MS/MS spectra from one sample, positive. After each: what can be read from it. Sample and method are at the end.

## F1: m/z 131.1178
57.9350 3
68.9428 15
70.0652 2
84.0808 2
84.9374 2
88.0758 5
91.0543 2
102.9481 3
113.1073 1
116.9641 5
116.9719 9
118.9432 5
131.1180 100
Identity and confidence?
Ion formula C6H15N2O+; adduct and structure open. It comes off at 20.3 min.

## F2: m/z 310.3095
57.0701 28 C4H9+
58.0653 37 C3H8N+
69.0700 37 C5H9+
71.0856 25 C5H11+
81.0699 21 C6H9+
83.0856 50 C6H11+
95.0855 28 C7H11+
97.1012 46 C7H13+
109.1012 17 C8H13+
111.1169 33 C8H15+
114.0914 25 C6H12NO+
121.1011 20 C9H13+
128.1070 17 C7H14NO+
135.1169 27 C10H15+
149.1325 20 C11H17+
275.2725 27 C20H35+ (H2O + NH3 lost)
293.2832 24 C20H37O+ (NH3 lost)
310.3100 100 precursor
Best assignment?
A weak lead: FA 20:1 amide, C20H39NO, [M+H]+. (p = 0.51). It comes off at 22.4 min.

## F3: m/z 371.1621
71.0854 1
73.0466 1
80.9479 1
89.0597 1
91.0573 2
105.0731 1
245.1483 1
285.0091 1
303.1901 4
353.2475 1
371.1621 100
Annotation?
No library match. No formula scored well. Low-mass fragments fit 89.0597 C4H9O2+, 71.0854 C5H11+. It comes off at 20.3 min.

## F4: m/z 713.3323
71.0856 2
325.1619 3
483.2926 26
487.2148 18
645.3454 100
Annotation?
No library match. Formula candidates: C33H54NaO15+ (score 0.22, explains 100%). It comes off at 19.8 min.

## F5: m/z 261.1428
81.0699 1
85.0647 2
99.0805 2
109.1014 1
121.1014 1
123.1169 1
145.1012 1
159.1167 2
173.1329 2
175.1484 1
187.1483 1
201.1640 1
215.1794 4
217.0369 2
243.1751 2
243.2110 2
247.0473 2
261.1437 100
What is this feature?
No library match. No formula scored well. Low-mass fragments fit 173.1329 C13H17+, 159.1167 C12H15+, 145.1012 C11H13+, 123.1169 C9H15+, 121.1014 C9H13+, 109.1014 C8H13+, 99.0805 C6H11O+, 81.0699 C6H9+. It comes off at 19.6 min.

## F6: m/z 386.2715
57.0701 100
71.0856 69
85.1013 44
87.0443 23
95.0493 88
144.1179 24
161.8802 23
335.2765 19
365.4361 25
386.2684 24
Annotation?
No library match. Formula candidates: C21H40NO3S+ (score 0.27, explains 67%). Low-mass fragments fit 95.0493 C6H7O+, 87.0443 C4H7O2+, 85.1013 C6H13+, 71.0856 C5H11+, 57.0701 C4H9+. It comes off at 22.3 min.

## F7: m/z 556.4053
57.0700 16 C4H9+
59.0493 100 C3H7O+
71.0856 17 C5H11+
80.9479 11
85.1013 13 C6H13+
89.0597 46 C4H9O2+
90.9767 10
103.0390 11 C4H7O3+
103.0754 14 C5H11O2+
115.0753 9 C6H11O2+
117.0911 24 C6H13O2+
131.0703 73 C6H11O3+
133.0859 26 C6H13O3+
158.9640 10
175.1331 7 C9H19O3+
184.0730 13 C9H12O4+•
216.9225 22
226.9511 18
What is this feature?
Ion formula probably C27H58NO10+. (p = 0.53). It comes off at 20.2 min.
Candidates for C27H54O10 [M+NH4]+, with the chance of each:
- CCCCCCCCCCCOCCOCCOCCOCCOCCOCCOCCOCC(=O)O: 6%
- COCCOCCOCCOCCOCCOCCOCCOCCCCCCCCCCCC(=O)O: 4%
- something else: 90%

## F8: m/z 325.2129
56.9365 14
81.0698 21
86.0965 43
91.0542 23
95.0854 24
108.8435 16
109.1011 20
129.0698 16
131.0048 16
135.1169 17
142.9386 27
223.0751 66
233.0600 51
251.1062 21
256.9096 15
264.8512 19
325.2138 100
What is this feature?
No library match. No formula scored well. Low-mass fragments fit 135.1169 C10H15+, 129.0698 C10H9+, 109.1011 C8H13+, 95.0854 C7H11+, 91.0542 C7H7+, 86.0965 C5H12N+, 81.0698 C6H9+. It comes off at 21.0 min.

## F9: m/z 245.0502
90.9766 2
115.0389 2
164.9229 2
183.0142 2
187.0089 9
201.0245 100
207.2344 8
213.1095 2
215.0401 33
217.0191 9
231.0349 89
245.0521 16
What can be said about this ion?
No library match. Formula candidates: C10H14ClN2OS+ (score 0.16, explains 69%). Losses from the precursor: CH2O to 215.0401. It comes off at 23.6 min.

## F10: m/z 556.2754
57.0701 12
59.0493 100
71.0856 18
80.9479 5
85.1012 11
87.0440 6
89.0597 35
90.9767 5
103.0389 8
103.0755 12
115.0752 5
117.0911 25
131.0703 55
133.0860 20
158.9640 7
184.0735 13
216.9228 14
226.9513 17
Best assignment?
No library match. Formula candidates: C27H42NO11+ (score 0.48, explains 81%). Low-mass fragments fit 117.0911 C6H13O2+, 103.0755 C5H11O2+, 103.0389 C4H7O3+, 89.0597 C4H9O2+, 87.0440 C4H7O2+, 85.1012 C6H13+, 71.0856 C5H11+, 59.0493 C3H7O+, 57.0701 C4H9+. It comes off at 20.2 min.

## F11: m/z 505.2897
57.0701 5 C4H9+
281.0392 10 C13H14O3PS+
337.1018 55 C17H22O3PS+
393.1645 100 C21H30O3PS+
449.2278 3
Which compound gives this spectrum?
Ion formula probably C29H46O3PS+. (p = 0.73). It comes off at 22.8 min.
Candidates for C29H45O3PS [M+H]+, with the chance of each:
- CSP(=O)(Oc1ccc(C(C)(C)C)cc1C(C)(C)C)Oc1ccc(C(C)(C)C)cc1C(C)(C)C (in silico): 16%
- something else: 84%

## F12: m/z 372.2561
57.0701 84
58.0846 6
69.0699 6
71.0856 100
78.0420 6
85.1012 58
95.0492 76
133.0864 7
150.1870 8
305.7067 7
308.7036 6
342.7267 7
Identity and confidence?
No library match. Formula candidates: C20H38NO3S+ (score 0.59, explains 73%). If right, neutral C20H37NO3S, [M+H]+. If C20H38NO3S+: assigned ions: 95.0492 C6H7O+, 85.1012 C6H13+, 71.0856 C5H11+, 69.0699 C5H9+, 57.0701 C4H9+. It comes off at 21.7 min.

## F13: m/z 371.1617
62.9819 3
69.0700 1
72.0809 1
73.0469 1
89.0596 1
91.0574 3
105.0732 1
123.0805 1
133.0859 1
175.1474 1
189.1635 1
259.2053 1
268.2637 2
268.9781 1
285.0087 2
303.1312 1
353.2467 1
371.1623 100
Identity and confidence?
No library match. No formula scored well. Low-mass fragments fit 123.0805 C8H11O+, 89.0596 C4H9O2+, 72.0809 C4H10N+, 69.0700 C5H9+. It comes off at 20.0 min.

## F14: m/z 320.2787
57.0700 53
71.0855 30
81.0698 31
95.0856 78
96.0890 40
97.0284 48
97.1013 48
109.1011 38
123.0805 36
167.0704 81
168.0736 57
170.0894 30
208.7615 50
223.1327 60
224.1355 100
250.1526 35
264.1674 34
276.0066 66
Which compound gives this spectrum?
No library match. No formula scored well. Low-mass fragments fit 109.1011 C8H13+, 97.1013 C7H13+, 95.0856 C7H11+, 81.0698 C6H9+, 71.0855 C5H11+, 57.0700 C4H9+. It comes off at 20.4 min.

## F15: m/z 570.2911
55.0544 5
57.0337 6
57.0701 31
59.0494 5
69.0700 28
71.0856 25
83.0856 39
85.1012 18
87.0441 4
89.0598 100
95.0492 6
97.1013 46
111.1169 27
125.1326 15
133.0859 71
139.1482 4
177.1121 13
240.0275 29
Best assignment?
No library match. Formula candidates: C28H44NO11+ (score 0.71, explains 100%). If right, neutral C28H40O11, [M+NH4]+. If C28H44NO11+: peaks explained: 177.1121 C8H17O4+, 133.0859 C6H13O3+, 125.1326 C9H17+, 111.1169 C8H15+, 97.1013 C7H13+, 95.0492 C6H7O+, 89.0598 C4H9O2+, 87.0441 C4H7O2+, 85.1012 C6H13+, 83.0856 C6H11+, 71.0856 C5H11+, 69.0700 C5H9+, 59.0494 C3H7O+, 57.0701 C4H9+, 57.0337 C3H5O+, 55.0544 C4H7+. It comes off at 21.0 min.

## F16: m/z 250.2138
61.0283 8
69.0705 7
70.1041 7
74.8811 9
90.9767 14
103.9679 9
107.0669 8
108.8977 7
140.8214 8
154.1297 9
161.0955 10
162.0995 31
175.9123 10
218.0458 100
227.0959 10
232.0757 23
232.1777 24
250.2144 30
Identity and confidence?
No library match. No formula scored well. Low-mass fragments fit 69.0705 C5H9+, 61.0283 C2H5O2+. It comes off at 20.4 min.

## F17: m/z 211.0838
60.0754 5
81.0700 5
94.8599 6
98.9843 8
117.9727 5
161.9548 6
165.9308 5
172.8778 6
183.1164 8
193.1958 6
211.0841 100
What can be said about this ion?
Ion formula probably C11H12N2NaO+. This ion alone may not settle the call. It comes off at 20.1 min.

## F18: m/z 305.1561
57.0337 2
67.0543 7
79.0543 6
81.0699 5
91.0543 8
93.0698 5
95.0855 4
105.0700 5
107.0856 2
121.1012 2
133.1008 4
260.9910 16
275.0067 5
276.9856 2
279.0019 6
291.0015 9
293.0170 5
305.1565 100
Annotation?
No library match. No formula scored well. Low-mass fragments fit 133.1008 C10H13+, 121.1012 C9H13+, 107.0856 C8H11+, 105.0700 C8H9+, 95.0855 C7H11+, 93.0698 C7H9+, 91.0543 C7H7+, 81.0699 C6H9+, 79.0543 C6H7+, 67.0543 C5H7+, 57.0337 C3H5O+. It comes off at 23.0 min.

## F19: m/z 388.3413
57.0701 19 C4H9+ from *CCCC
57.9153 10
71.0855 31 C5H11+
77.8857 8
80.8983 9
83.0489 10 C5H7O+
89.0598 47
97.1042 9
101.0597 23 C5H9O2+
111.0439 36 C6H7O2+
129.0546 90 C6H9O3+
133.0858 36
143.0705 27 C7H11O3+
147.0652 100 C6H11O4+
161.0809 10 C7H13O4+
184.8888 15
210.0370 10
Annotation?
[M+NH4]+ of C22H42O4, probably Di(2-ethylhexyl) adipate, CCCCC(CC)COC(=O)CCCCC(=O)OCC(CC)CCCC. (p = 0.90). It comes off at 22.3 min.
Candidates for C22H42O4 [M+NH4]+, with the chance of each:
- Di(2-ethylhexyl) adipate, CCCCC(CC)COC(=O)CCCCC(=O)OCC(CC)CCCC: 90%
- something else: 10%

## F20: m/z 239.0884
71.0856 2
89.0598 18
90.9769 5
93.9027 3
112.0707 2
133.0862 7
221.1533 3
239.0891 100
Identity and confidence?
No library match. No formula scored well. Low-mass fragments fit 133.0862 C6H13O3+, 89.0598 C4H9O2+, 71.0856 C5H11+. It comes off at 21.9 min.

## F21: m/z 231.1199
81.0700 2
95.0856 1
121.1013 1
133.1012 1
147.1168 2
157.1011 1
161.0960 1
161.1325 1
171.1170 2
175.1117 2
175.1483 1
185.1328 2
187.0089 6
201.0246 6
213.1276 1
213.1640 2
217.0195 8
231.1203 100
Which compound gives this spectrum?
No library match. No formula scored well. Low-mass fragments fit 171.1170 C13H15+, 157.1011 C12H13+, 147.1168 C11H15+, 133.1012 C10H13+, 121.1013 C9H13+, 95.0856 C7H11+, 81.0700 C6H9+. It comes off at 19.5 min.

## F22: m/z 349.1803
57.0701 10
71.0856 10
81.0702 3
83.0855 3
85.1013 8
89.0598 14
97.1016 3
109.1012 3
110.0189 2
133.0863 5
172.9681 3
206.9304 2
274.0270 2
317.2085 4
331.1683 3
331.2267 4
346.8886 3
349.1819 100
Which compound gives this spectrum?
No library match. No formula scored well. Low-mass fragments fit 133.0863 C6H13O3+, 109.1012 C8H13+, 97.1016 C7H13+, 89.0598 C4H9O2+, 85.1013 C6H13+, 83.0855 C6H11+, 81.0702 C6H9+, 71.0856 C5H11+, 57.0701 C4H9+. It comes off at 19.9 min.

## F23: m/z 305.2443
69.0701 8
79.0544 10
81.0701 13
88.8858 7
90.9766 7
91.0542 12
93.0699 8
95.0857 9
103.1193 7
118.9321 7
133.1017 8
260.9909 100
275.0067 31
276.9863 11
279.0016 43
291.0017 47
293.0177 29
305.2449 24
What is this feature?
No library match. No formula scored well. Low-mass fragments fit 95.0857 C7H11+, 93.0699 C7H9+, 91.0542 C7H7+, 81.0701 C6H9+, 79.0544 C6H7+, 69.0701 C5H9+. It comes off at 22.0 min.

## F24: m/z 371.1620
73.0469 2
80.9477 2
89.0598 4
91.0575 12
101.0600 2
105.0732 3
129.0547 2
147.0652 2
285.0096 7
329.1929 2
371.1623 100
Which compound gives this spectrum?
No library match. No formula scored well. Low-mass fragments fit 129.0547 C6H9O3+, 101.0600 C5H9O2+, 89.0598 C4H9O2+. It comes off at 22.2 min.

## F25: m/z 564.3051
59.0493 11 C3H7O+
86.0965 20 C5H12N+
89.0597 4
104.1070 100 C5H14NO+
117.0911 2
131.0704 2
146.9818 30 C2H5NaO4P+
359.2569 3
381.2395 6
461.2057 3
505.2327 74 C25H39NaO7P+ (C3H9N lost)
564.3035 3 precursor
Best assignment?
A weak lead: LPC 20:5, C28H48NO7P, [M+Na]+. (p = 0.66). It comes off at 20.1 min.

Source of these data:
Mass spectrometer: Q Exactive HF
Study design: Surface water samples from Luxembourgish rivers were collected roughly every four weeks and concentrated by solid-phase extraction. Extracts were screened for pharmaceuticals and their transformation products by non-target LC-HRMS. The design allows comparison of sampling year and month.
Method: LC-HRMS Q Exactive HF, positive mode
Extract: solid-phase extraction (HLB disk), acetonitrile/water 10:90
Setting: river, Luxembourg monitoring
Material: river surface water
Data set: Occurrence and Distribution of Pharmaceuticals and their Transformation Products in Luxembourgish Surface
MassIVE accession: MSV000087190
